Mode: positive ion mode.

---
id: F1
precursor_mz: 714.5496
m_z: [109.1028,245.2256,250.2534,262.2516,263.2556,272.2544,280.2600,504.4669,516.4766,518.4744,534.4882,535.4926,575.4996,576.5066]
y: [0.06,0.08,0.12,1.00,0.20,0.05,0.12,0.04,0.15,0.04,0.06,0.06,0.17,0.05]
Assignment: A weak lead: HexCer 34:2;O3, C40H75NO9, [M+H]+. Confidence 0.51. tR 521 s.
Annotated peaks: 245.2256 C18H29+ | 250.2534 C17H32N+ | 262.2516 C18H32N+ | 516.4766 C34H62NO2+ | 534.4882 C34H64NO3+ | 575.4996 C37H67O4+

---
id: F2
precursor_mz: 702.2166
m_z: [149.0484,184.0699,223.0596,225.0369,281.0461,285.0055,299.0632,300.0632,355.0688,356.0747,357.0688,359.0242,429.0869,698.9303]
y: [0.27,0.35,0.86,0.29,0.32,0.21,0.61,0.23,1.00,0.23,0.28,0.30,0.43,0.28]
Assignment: Likely siloxane background ion. A better scan would help confirm this. Confidence 0.93. tR 522 s.

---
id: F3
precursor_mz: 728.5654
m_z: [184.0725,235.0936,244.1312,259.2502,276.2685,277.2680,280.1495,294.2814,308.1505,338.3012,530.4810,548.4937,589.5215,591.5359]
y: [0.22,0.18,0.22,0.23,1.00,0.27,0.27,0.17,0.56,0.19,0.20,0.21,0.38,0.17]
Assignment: Tentative composition C41H78NO9+. Class: Sphingolipids. Confidence 0.75. tR 531 s.
Annotated peaks: 244.1312 C15H18NO2+ | 276.2685 C19H34N+ | 294.2814 C19H36NO+ | 308.1505 C16H22NO5+ | 530.4810 C31H64NO5+ | 589.5215 C38H69O4+ | 591.5359 C38H71O4+

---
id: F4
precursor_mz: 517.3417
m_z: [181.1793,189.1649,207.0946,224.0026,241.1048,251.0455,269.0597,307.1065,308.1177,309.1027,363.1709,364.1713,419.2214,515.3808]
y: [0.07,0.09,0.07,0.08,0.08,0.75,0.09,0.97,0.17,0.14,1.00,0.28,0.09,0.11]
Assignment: Ranked ion formulas (unconfirmed): C33H45N2O3+ 0.17. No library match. tR 535 s.

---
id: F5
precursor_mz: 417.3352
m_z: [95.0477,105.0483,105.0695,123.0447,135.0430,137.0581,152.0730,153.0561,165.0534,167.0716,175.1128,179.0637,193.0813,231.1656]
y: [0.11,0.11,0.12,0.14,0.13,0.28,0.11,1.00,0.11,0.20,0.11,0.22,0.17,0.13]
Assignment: The ion is C27H45O3+. tR 541 s.

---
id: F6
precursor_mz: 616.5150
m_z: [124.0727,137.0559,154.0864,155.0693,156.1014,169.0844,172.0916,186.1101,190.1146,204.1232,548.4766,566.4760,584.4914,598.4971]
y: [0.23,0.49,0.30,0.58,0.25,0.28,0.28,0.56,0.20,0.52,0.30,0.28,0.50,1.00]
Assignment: Precursor loses CH4O to 584.4914. No confident formula. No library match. tR 542 s.

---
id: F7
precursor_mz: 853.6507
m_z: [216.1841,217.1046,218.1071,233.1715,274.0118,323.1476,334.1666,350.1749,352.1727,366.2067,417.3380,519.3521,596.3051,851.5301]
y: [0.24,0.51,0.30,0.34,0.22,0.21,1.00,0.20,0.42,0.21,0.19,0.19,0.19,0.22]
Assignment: No confident formula. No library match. tR 561 s.

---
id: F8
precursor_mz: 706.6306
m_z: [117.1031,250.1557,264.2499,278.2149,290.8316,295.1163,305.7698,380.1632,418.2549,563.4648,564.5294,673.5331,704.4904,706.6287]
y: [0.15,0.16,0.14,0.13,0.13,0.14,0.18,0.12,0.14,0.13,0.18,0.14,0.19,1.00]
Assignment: The ion is C42H85NNaO5+. Another ion of the same compound would help confirm this. tR 570 s.

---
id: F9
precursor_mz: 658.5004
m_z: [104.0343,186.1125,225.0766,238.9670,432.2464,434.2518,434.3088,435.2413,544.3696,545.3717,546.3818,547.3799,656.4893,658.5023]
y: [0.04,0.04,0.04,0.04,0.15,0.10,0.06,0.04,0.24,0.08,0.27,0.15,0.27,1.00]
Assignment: By mass alone: 104.0343 C3H6NO3+. No confident formula. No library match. tR 571 s.

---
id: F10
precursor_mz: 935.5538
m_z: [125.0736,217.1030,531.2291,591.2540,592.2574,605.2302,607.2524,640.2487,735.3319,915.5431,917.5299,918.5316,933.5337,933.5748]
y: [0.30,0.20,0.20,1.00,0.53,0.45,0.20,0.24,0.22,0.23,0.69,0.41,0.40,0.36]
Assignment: Precursor loses NH3 to 918.5316, HF to 915.5431. No confident formula. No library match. tR 576 s.

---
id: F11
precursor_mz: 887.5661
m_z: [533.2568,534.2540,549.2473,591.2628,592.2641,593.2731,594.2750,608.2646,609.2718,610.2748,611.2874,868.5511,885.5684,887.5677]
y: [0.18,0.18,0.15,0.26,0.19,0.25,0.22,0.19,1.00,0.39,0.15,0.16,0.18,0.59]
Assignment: Tentative composition C55H75N4O6+. Class: Tetrapyrroles and derivatives. Confidence 0.57. tR 598 s.
Possible structures for C55H74N4O6 [M+H]+ (probability): 0.15 Bacteriochlorophyll B, CC=C1c2cc3[nH]c4c(c3C)C(=O)C(C(=O)OC)c4c3nc(cc4[nH]c(cc(n2)C1C)c(C(C)=O)c4C)C(C)C3CCC(=O)OCC=C(C)CCCC(C)CCCC(C)CCCC(C)C | 0.05 C=Cc1c2[nH]c(c1C)C=C1NC(=C3c4[nH]c(c(C)c4C(=O)C3C(=O)OC)C=c3[nH]c(c(C=O)c3CC)=C2)C(CCC(=O)OCC=C(C)CCCC(C)CCCC(C)CCCC(C)C)C1C | 0.04 C=Cc1c(=CO)c2cc3nc(c4c5nc(cc6[nH]c(cc1[nH]2)c(C)c6CC)=C(C)C5=C(O)C4C(=O)OC)C(CCC(=O)OCC=C(C)CCCC(C)CCCC(C)CCCC(C)C)C3C | 0.76 none of these
Annotated peaks: 533.2568 C33H33N4O3+ | 549.2473 C33H33N4O4+ | 591.2628 C35H35N4O5+ | 592.2641 C37H38NO6+ | 593.2731 C35H37N4O5+ | 609.2718 C35H37N4O6+ | 611.2874 C35H39N4O6+ | 887.5677 C55H75N4O6+ (precursor)

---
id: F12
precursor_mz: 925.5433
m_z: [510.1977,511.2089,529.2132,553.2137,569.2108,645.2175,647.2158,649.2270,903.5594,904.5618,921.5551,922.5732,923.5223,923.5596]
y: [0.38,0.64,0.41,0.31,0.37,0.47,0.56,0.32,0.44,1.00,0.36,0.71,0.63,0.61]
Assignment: No confident formula. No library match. tR 617 s.

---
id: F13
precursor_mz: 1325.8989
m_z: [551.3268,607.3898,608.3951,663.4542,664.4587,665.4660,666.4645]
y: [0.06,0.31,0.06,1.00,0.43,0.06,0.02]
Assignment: Tentative composition C84H127O8P2+. Another ion of the same compound would help confirm this. Much of the strong signal is not assigned to this ion. tR 623 s.

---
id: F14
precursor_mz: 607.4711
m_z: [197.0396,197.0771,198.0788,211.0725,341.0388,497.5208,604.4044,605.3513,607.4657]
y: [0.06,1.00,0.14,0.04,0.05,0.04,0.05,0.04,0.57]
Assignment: Ranked ion formulas (unconfirmed): C32H67N2O6S+ 0.15. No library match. tR 625 s.

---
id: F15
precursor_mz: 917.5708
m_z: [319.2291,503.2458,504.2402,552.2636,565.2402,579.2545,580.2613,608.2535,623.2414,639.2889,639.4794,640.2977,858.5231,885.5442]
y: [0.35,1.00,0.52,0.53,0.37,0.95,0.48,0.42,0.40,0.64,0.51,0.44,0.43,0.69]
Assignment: Tentative composition C50H81N2O13+. Confidence 0.57. tR 655 s.
Possible structures for C50H77NO13 [M+NH4]+ (probability): 0.13 COC1CC(CC(C)C2CC(=O)C(C)C=C(C)C(O)C(OC)C(=O)C(C)CC(C)C=CC=CC=C(C)C(O)CC3CCC(C)C(O)(O3)C(=O)C(=O)N3CCCCC3C(=O)O2)CCC1O | 0.05 COC1CC2CCC(C)C(O)(O2)C(=O)C(=O)N2CCCC2C(=O)OC(C(C)CC2CCC(O)C(OC)C2)CC(=O)C(C)C=C(C)C(O)C(OC)C(=O)C(C)CC(C)C=CC=CC=C1C | 0.04 COC1CC2CCC(C)C(O)(O2)C(=O)C(=O)N2CCCCC2C(=O)OC(C(C)CC2CCC(O)C(OC)C2)CC(=O)C(C)C=C(C)C(O)C(O)C(=O)C(C)CC(C)C=CC=CC=C1C | 0.03 41-O-demethylrapamycin, COC1CC2CCC(C)C(O)(O2)C(=O)C(=O)N2CCCCC2C(=O)OC(C(C)CC2CCC(O)C(O)C2)CC(=O)C(C)C=C(C)C(O)C(OC)C(=O)C(C)CC(C)C=CC=CC=C1C | 0.75 none of these
Annotated peaks: 552.2636 C24H42NO13+ | 565.2402 C27H37N2O11+ | 579.2545 C28H39N2O11+ | 623.2414 C29H39N2O13+ | 640.2977 C31H46NO13+ | 885.5442 C49H77N2O12+

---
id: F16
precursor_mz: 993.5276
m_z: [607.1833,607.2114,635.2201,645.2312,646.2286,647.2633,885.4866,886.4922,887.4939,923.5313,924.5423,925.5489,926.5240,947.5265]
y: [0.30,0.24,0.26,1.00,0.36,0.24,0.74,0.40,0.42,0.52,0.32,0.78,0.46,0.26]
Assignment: Precursor loses CH2O2 to 947.5265. No confident formula. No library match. tR 670 s.

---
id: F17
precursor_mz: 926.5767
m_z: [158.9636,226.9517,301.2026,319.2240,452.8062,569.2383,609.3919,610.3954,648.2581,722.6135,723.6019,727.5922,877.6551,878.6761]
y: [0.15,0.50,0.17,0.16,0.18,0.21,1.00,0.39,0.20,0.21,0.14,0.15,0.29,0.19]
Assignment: Tentative composition C57H76N5O6+. Another ion of the same compound would help confirm this. tR 703 s.

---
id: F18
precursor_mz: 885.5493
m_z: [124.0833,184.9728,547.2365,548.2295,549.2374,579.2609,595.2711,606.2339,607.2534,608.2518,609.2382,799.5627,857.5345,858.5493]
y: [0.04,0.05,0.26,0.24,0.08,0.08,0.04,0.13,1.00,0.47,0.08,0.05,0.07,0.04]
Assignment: Tentative composition C55H73N4O6+. Class: Tetrapyrroles and derivatives. Confidence 0.57. tR 706 s.
Possible structures for C55H72N4O6 [M+H]+ (probability): 0.20 Pheophytin-b, C=Cc1c(C)c2cc3nc(c4c5[nH]c(cc6nc(cc1[nH]2)C(C=O)=C6CC)c(C)c5C(=O)C4C(=O)OC)C(CCC(=O)OCC=C(C)CCCC(C)CCCC(C)CCCC(C)C)C3C | 0.08 C=CC1=C(C)c2cc3[nH]c(c4c5nc(cc6[nH]c(cc1n2)c(C=O)c6CC)C(C)=C5C(=O)C4C(=O)OC)C(CCC(=O)OCC=C(C)CCCC(C)CCCC(C)CCCC(C)C)C3C | 0.03 C=Cc1c(C=O)c2cc3nc(c4c5[nH]c(cc6nc(cc1[nH]2)C(C)=C6CC)c(C)c5C(=O)C4C(=O)OC)C(CCC(=O)OCC=C(C)CCCC(C)CCCC(C)CCCC(C)C)C3C | 0.69 none of these
Annotated peaks: 547.2365 C33H31N4O4+ | 549.2374 C34H33N2O5+ | 579.2609 C34H35N4O5+ | 607.2534 C35H35N4O6+

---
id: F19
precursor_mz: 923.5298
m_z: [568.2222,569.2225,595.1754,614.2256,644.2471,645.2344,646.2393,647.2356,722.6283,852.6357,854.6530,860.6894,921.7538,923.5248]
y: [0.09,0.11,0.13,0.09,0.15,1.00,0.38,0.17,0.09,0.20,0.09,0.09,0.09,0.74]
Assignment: Tentative composition C55H72N4NaO7+. tR 711 s.

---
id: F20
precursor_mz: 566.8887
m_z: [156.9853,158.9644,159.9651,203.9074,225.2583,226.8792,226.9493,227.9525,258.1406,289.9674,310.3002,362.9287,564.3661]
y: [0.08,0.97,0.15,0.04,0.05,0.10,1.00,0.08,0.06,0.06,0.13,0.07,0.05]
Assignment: Likely inorganic or metal-containing ion. Confidence 0.80. tR 736 s.

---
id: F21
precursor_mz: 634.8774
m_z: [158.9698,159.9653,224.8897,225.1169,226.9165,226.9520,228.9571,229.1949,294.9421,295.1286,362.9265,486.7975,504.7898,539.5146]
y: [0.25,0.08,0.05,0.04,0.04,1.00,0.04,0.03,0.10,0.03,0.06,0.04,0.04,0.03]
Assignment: Likely inorganic or metal-containing ion. Confidence 0.80. tR 736 s.

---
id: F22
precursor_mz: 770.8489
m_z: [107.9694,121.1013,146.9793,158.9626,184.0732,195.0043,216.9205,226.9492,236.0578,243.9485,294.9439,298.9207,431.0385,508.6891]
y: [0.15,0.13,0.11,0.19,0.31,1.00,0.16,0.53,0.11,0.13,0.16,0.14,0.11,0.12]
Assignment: Probably not a sample metabolite as such: salt cluster ion, C11H7O18F6Na10+. A better scan would help confirm this. Confidence 0.88. tR 737 s.

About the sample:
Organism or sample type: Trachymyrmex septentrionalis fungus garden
Acquired on: maXis
Sample: extract: dichloromethane-methanol 2:1; latitude and longitude as deposited: 39.71 N, 74.56 W; method: reverse phase C18, ESI positive, maXis Q-TOF; material: fungus garden
Dataset: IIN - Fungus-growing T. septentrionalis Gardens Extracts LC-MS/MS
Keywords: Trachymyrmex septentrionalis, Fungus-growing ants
